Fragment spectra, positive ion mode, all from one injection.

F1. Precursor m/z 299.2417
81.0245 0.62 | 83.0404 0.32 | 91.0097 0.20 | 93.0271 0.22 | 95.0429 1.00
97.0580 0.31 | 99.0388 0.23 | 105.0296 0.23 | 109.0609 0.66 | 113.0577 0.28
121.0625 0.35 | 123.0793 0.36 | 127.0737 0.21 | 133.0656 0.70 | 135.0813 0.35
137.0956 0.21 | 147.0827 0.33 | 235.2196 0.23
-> Not annotated. Elutes at 218 s.

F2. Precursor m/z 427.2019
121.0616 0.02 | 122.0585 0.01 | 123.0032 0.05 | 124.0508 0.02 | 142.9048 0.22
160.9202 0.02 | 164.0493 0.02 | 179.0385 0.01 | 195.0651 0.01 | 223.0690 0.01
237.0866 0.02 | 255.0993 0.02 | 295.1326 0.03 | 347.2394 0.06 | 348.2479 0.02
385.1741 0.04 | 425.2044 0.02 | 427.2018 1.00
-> Fragments with one fitting formula: 124.0508 C5H6N3O+. Elutes at 345 s.

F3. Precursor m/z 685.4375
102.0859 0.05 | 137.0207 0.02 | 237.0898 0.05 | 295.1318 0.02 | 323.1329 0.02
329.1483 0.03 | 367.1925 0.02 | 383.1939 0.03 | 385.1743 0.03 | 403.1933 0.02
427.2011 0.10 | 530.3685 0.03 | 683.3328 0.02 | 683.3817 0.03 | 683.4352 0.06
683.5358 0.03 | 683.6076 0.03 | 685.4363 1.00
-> Tentative composition C42H63NaO4P+. Another ion of the same compound would help confirm this. Elutes at 345 s.

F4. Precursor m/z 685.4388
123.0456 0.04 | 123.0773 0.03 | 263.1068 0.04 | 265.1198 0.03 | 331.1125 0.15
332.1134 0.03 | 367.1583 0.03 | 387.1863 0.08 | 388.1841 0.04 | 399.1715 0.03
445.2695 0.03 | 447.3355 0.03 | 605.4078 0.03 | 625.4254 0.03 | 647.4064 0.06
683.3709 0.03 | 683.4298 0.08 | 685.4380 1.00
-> Tentative composition C42H63NaO4P+. Another ion of the same compound would help confirm this. Elutes at 303 s.

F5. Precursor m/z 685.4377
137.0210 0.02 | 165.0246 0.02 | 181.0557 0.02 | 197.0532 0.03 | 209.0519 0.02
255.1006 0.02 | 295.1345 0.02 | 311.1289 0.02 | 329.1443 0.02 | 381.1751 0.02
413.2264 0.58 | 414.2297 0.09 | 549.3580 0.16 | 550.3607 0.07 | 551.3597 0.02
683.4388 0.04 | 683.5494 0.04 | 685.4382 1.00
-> Tentative composition C42H63NaO4P+. Another ion of the same compound would help confirm this. Elutes at 378 s.

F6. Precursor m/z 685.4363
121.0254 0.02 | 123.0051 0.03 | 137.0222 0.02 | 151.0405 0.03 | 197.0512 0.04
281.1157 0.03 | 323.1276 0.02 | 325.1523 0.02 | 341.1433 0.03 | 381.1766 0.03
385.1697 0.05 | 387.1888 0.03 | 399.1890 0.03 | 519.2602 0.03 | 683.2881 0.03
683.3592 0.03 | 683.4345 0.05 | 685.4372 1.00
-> The ion is C42H63NaO4P+. Another ion of the same compound would help confirm this. Elutes at 340 s.

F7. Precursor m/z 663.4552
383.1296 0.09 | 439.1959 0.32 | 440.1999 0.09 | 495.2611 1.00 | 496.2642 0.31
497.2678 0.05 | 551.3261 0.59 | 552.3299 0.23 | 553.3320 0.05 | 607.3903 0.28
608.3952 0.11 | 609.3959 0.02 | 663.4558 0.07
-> The ion is C42H64O4P+. This scan alone may not settle the call. Elutes at 395 s.

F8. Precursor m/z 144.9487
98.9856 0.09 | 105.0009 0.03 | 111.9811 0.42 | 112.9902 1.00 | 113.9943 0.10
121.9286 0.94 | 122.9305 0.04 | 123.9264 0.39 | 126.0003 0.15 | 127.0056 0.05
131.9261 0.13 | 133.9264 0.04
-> Reads as inorganic or metal-containing ion. Confidence 0.80. Elutes at 316 s.

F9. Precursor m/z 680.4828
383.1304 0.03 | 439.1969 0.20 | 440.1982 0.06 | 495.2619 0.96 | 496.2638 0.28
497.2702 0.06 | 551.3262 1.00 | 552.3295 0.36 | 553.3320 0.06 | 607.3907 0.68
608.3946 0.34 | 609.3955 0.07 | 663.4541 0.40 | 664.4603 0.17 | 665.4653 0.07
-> Tentative composition C42H67NO4P+. Elutes at 398 s.

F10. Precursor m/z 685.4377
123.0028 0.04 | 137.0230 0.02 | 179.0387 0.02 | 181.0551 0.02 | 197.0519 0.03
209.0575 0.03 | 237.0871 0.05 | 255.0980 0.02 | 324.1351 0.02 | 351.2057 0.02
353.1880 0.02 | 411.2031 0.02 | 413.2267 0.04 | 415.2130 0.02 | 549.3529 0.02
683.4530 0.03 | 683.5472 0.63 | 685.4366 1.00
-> The ion is C42H63NaO4P+. Another ion of the same compound would help confirm this. Elutes at 370 s.

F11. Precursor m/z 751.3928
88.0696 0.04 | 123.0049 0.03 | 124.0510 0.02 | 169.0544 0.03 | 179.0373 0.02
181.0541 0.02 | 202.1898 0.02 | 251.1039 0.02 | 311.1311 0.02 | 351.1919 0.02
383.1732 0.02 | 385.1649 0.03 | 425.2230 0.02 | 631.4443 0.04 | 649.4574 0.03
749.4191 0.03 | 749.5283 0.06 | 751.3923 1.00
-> Fragments with one fitting formula: 124.0510 C5H6N3O+. Elutes at 332 s.

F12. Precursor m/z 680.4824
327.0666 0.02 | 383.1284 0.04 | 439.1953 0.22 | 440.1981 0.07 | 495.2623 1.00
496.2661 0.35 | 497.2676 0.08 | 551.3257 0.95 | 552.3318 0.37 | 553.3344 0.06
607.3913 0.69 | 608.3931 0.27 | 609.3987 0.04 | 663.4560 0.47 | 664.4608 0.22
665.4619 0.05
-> Tentative composition C42H67NO4P+. Elutes at 396 s.

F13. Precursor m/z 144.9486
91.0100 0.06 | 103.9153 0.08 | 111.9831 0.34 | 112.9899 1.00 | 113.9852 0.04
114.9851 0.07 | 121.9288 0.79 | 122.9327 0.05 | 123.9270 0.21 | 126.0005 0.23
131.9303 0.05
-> Reads as inorganic or metal-containing ion. Confidence 0.80. Elutes at 332 s.

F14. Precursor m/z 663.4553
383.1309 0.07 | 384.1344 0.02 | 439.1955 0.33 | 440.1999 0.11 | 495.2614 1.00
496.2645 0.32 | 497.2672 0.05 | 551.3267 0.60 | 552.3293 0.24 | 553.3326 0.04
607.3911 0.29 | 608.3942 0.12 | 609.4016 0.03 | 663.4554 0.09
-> The ion is C42H64O4P+. This scan alone may not settle the call. Elutes at 399 s.

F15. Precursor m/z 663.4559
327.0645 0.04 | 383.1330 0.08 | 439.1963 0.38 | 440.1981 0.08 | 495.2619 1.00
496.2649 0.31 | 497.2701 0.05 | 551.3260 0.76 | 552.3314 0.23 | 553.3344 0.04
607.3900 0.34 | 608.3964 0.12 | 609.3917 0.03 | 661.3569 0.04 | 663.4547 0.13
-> The ion is C42H64O4P+. This scan alone may not settle the call. Elutes at 392 s.

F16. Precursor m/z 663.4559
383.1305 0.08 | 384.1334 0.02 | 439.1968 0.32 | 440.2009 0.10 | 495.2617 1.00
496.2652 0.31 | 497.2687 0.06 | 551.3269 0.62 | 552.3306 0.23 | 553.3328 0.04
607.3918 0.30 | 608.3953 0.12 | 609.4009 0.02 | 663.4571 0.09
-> The ion is C42H64O4P+. This scan alone may not settle the call. Elutes at 397 s.

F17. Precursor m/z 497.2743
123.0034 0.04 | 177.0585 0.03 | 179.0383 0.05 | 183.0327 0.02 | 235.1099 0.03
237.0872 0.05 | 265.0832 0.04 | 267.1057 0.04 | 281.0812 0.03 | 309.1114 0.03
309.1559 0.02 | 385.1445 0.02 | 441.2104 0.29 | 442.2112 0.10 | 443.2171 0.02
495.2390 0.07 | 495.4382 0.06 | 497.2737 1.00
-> Precursor loses C4H8 to 441.2104. Elutes at 341 s.

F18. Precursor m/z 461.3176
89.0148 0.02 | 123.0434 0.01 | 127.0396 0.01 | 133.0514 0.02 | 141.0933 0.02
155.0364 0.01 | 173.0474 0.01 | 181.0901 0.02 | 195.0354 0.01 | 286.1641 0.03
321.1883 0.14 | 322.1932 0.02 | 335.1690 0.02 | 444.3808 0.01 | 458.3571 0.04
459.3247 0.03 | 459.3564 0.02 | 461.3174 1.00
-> Fragments with one fitting formula: 133.0514 C6H5N4+. Elutes at 254 s.

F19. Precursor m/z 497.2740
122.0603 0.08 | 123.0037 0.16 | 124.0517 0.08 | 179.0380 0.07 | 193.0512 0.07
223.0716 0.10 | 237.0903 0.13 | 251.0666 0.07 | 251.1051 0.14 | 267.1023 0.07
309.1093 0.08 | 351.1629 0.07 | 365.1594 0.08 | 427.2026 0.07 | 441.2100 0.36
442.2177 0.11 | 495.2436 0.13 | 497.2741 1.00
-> Precursor loses C4H8 to 441.2100. Fragments with one fitting formula: 122.0603 C7H8NO+. Elutes at 345 s.

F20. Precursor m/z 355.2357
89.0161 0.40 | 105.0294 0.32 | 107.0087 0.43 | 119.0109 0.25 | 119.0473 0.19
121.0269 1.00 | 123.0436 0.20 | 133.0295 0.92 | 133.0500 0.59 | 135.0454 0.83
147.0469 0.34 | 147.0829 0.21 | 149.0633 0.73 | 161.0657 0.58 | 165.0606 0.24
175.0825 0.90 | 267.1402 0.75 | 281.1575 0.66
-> Fragments with one fitting formula: 133.0500 C5H9O4+. Elutes at 181 s.

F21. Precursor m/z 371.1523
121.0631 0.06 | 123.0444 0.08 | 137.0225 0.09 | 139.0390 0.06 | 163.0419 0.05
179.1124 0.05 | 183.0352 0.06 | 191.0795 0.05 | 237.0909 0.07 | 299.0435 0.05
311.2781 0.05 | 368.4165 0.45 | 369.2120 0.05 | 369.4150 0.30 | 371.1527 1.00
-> Fragments with one fitting formula: 139.0390 C7H7O3+. Elutes at 302 s.

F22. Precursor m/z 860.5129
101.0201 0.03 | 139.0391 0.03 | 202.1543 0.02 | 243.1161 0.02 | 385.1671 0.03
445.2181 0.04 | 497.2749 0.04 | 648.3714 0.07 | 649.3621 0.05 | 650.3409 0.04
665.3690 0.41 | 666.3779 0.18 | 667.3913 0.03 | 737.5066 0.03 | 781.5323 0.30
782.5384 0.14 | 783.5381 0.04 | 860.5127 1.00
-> Fragments with one fitting formula: 139.0391 C7H7O3+. Elutes at 328 s.

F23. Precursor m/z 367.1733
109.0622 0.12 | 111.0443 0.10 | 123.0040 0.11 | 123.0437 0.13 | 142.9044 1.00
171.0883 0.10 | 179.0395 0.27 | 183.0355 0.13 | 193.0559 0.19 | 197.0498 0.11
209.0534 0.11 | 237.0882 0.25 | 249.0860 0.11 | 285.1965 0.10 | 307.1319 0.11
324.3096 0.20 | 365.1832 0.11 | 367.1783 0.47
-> Fragments with one fitting formula: 111.0443 C6H7O2+. Elutes at 347 s.

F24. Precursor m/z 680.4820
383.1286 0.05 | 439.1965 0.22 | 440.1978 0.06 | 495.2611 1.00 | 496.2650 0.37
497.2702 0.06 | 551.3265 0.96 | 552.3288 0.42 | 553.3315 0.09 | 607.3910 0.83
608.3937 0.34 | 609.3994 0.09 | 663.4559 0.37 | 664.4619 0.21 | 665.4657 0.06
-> Tentative composition C42H67NO4P+. Elutes at 395 s.

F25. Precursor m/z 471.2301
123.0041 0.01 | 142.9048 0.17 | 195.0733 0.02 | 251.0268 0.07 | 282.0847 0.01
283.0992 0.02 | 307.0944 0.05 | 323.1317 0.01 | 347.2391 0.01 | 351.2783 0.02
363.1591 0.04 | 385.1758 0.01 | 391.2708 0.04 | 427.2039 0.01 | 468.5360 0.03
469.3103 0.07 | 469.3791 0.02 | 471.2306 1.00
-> No annotation. Elutes at 350 s.

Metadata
Species: Pseudo-nitzschia multistriata
MS platform: impact HD
This injection: extract: methanol; C18 solid phase extraction; material: culture supernatant (exometabolome)
Project: Pseudo-nitzschia multistriata
